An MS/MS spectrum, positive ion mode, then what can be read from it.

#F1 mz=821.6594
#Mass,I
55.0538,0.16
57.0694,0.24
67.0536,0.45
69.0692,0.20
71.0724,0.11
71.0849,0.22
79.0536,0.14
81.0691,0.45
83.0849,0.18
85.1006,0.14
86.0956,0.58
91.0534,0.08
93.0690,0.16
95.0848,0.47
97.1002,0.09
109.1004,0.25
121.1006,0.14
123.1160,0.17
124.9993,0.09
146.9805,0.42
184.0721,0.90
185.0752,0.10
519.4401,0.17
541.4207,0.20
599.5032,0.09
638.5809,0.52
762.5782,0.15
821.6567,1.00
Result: Small ions: 123.1160 C9H15+, 121.1006 C9H13+, 109.1004 C8H13+, 97.1002 C7H13+, 95.0848 C7H11+, 93.0690 C7H9+, 91.0534 C7H7+, 86.0956 C5H12N+, 85.1006 C6H13+, 83.0849 C6H11+, 81.0691 C6H9+, 79.0536 C6H7+, 71.0849 C5H11+, 69.0692 C5H9+, 67.0536 C5H7+, 57.0694 C4H9+, 55.0538 C4H7+. RT 14.9 min.

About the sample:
Species: Homo sapiens
MS platform: Orbitrap Fusion Lumos
Study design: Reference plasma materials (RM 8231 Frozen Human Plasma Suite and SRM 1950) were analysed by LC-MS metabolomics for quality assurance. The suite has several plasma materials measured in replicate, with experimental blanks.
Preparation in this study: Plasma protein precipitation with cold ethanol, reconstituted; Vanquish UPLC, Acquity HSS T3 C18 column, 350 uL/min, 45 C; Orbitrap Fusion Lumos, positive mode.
Method: C18 HSS T3, positive mode
Extract: cold ethanol protein precipitation
Material: plasma (NIST SRM 1950)
Title: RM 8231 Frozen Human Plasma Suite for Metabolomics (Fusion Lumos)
